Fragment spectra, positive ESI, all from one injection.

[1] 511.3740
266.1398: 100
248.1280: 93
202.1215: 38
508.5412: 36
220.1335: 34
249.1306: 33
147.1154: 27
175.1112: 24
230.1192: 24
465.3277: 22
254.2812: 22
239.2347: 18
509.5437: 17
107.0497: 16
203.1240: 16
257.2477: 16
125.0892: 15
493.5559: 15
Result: Low-mass fragments fit 107.0497 C7H7O+. No formula scored well. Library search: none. RT 547 s.

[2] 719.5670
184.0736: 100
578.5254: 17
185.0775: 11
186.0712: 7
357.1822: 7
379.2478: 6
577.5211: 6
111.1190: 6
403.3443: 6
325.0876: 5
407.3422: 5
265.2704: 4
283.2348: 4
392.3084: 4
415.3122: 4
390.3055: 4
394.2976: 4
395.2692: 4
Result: A weak lead: SM 34:1;O3, C39H79N2O7P, [M+H]+. RT 556 s.
Annotated peaks: 184.0736 C5H15NO4P+; 407.3422 C21H48N2O3P+; 578.5254 C33H73NO4P+

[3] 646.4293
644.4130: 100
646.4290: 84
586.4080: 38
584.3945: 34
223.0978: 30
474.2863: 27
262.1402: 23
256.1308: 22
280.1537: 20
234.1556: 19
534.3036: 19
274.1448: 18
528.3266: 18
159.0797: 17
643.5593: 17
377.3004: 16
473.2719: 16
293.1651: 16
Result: Losses from the precursor: C2H4O2 to 586.4080. No formula scored well. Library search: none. RT 589 s.

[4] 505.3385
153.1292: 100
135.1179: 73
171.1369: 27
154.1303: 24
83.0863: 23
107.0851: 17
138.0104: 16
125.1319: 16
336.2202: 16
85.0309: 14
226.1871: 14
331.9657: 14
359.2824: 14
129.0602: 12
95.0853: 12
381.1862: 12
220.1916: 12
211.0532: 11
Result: Ion formula C26H49O9+; adduct and structure open. Much of the strong signal is not assigned to this ion. RT 452 s.

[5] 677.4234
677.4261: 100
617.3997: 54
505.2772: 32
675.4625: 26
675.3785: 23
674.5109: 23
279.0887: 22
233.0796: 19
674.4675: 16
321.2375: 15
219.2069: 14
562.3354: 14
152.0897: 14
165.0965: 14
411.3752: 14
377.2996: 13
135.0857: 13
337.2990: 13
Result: Losses from the precursor: C2H4O2 to 617.3997. No formula scored well. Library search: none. RT 589 s.

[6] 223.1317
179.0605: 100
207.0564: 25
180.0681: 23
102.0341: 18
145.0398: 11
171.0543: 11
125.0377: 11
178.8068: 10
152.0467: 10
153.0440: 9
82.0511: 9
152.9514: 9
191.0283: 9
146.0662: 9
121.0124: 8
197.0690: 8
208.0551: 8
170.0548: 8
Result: No formula scored well. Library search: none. RT 285 s.

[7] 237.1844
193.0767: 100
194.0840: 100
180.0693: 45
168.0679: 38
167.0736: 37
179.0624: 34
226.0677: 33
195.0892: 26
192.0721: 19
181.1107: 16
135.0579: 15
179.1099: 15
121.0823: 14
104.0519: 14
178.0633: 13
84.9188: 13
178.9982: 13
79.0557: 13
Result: Tentative composition C15H25O2+. Much of the strong signal is not assigned to this ion. RT 357 s.

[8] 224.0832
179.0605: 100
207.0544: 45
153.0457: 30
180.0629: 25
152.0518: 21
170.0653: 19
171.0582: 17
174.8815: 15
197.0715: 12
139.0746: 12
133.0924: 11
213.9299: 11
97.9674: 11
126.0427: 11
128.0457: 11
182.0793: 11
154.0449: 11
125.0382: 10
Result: Tentatively phenazine-1-carboxamide, NC(=O)c1cccc2nc3ccccc3nc12 (C13H9N3O, [M+H]+). Likely class: Diazanaphthalenes. RT 261 s.
Ranked candidates for C13H9N3O [M+H]+: phenazine-1-carboxamide, NC(=O)c1cccc2nc3ccccc3nc12, p=0.51; not listed, p=0.49
Annotated peaks: 179.0605 C12H7N2+; 197.0715 C12H9N2O+; 207.0544 C13H7N2O+

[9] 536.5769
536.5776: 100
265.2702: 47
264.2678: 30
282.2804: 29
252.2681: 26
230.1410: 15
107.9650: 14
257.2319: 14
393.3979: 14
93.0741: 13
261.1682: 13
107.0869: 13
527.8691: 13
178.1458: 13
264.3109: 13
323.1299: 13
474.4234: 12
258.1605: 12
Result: Tentative composition C36H74NO+. A better scan would help confirm this. Much of the strong signal is not assigned to this ion. RT 580 s.

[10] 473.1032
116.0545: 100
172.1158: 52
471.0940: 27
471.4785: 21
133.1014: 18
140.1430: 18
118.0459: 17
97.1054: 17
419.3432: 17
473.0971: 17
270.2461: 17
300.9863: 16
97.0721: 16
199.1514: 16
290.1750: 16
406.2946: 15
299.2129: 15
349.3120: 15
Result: Low-mass fragments fit 140.1430 C9H18N+, 133.1014 C10H13+. No formula scored well. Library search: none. RT 585 s.

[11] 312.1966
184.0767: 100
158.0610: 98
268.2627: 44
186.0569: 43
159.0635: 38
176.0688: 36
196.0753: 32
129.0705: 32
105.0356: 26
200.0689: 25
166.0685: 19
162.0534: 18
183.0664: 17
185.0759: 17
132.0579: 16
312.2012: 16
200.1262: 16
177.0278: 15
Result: Low-mass fragments fit 129.0705 C10H9+. No formula scored well. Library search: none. RT 382 s.

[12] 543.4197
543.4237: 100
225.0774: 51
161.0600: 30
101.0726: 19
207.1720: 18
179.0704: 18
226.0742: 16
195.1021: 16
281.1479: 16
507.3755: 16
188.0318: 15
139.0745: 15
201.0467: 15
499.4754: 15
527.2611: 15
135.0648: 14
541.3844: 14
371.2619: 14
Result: No formula scored well. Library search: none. RT 577 s.

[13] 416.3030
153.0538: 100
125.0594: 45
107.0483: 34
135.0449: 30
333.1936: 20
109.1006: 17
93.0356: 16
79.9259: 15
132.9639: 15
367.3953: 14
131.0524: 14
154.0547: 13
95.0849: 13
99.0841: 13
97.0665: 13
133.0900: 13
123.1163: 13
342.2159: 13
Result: Low-mass fragments fit 123.1163 C9H15+, 109.1006 C8H13+. No formula scored well. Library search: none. RT 529 s.

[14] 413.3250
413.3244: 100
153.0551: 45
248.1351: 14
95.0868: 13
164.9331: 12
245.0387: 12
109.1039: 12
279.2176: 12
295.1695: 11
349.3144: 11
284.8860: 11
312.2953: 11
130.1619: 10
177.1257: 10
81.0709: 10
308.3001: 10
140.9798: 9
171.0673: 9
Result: Low-mass fragments fit 81.0709 C6H9+. No formula scored well. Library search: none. RT 523 s.

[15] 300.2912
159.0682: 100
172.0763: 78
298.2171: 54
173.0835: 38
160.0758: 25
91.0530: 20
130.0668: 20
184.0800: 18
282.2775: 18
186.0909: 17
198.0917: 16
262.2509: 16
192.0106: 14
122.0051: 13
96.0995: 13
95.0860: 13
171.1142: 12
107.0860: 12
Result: Tentative composition C18H38NO2+. Much of the strong signal is not assigned to this ion. RT 392 s.

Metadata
Organism: Pseudomonas aeruginosa
Instrument: maXis
Treatment: no bicarbonate (control)
Strain: PAO1
Study: Bicarbonate and Pseudomonas 3D
